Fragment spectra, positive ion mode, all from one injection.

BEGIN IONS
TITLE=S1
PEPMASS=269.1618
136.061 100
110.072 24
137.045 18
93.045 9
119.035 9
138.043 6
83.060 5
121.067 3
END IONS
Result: Ion C12H21N4O3+, likely [M+H]+ of C12H20N4O3; structure open. Much of the strong signal is not assigned to this ion. Retention time: 0.3 min.

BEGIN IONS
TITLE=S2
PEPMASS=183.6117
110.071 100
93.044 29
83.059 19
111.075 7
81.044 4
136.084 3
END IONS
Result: No confident match or formula. Retention time: 0.5 min.

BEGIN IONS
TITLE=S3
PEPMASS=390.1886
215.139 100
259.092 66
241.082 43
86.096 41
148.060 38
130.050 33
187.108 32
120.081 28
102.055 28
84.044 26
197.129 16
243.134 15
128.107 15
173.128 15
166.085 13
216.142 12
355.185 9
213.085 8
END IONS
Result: Tentatively Leu-Glu-Glu, CC(C)CC(N)C(=O)NC(CCC(=O)O)C(=O)NC(CCC(=O)O)C(=O)O or a related isomer (C16H27N3O8, [M+H]+). Confidence 0.50. Retention time: 0.6 min.
Assigned peaks: 84.044: C4H6NO+; 86.096: C5H12N+; 102.055: C4H8NO2+; 120.081: C8H10N+; 128.107: C7H14NO+; 130.050: C5H8NO3+; 148.060: C5H10NO4+; 173.128: C8H17N2O2+; 187.108: C8H15N2O3+; 197.129: C10H17N2O2+ loss of C6H11NO6; 215.139: C10H19N2O3+ loss of C6H9NO5; 241.082: C10H13N2O5+ loss of C6H15NO3; 243.134: C11H19N2O4+ loss of C5H9NO4; 259.092: C10H15N2O6+ loss of C6H13NO2
Possible structures for C16H27N3O8 [M+H]+ (probability): Leu-Glu-Glu, CC(C)CC(N)C(=O)NC(CCC(=O)O)C(=O)NC(CCC(=O)O)C(=O)O 7%; Ile-Glu-Glu, CCC(C)C(N)C(=O)NC(CCC(=O)O)C(=O)NC(CCC(=O)O)C(=O)O 5%; none of these 88%

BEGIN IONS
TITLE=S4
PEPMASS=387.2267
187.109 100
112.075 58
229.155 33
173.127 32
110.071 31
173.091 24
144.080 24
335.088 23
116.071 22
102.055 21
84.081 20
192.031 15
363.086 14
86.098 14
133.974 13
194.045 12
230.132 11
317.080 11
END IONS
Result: Fragments with one fitting formula: 173.091 C7H13N2O3+, 144.080 C10H10N+, 110.071 C5H8N3+, 102.055 C4H8NO2+, 84.081 C5H10N+. Retention time: 1.6 min.

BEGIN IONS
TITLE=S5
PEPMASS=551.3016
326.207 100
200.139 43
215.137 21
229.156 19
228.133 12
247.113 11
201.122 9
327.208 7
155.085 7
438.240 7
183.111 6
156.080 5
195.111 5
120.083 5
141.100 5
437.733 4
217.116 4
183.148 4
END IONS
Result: Fragments with one fitting formula: 156.080 C11H10N+, 155.085 C12H11+. Retention time: 3.5 min.

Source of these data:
MS platform: maXis
Time: 1 h
Setting: bioreactor
Treatment: Chenodeoxycholic acid
Study: Bile Acid Bioreactor Samples
Accession: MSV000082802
